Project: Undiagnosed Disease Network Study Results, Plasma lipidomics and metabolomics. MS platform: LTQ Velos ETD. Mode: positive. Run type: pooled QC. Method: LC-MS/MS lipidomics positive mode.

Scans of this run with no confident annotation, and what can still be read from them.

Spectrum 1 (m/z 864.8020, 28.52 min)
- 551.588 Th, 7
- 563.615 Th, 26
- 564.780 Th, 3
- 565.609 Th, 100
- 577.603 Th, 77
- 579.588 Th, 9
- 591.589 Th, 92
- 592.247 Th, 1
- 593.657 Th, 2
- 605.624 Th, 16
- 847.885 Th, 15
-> Best ion formula, uncertain: C54H106NO6+. This scan alone may not settle the call.

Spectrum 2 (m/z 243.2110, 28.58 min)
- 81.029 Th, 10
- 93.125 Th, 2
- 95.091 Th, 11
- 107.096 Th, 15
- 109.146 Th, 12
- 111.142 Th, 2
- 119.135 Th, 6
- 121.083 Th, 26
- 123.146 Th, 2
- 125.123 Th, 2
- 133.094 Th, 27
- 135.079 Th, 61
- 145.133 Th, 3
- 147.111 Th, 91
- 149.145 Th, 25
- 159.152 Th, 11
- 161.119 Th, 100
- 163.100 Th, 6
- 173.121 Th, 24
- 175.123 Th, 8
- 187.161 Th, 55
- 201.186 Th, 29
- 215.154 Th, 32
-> Ion formula C18H27+; adduct and structure open. This scan alone may not settle the call. Some main peaks are unassigned, so the spectrum may be mixed.

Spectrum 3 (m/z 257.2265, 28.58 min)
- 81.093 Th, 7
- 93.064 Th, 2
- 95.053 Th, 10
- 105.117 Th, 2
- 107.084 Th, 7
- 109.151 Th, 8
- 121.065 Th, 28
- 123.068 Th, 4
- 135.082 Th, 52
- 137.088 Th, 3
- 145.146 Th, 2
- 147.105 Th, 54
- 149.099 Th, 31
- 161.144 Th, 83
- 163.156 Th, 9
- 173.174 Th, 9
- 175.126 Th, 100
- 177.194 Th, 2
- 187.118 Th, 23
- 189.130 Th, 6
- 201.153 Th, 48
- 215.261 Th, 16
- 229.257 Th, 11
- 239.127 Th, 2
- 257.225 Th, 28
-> Ion formula C19H29+; adduct and structure open. This scan alone may not settle the call. Some main peaks are unassigned, so the spectrum may be mixed.
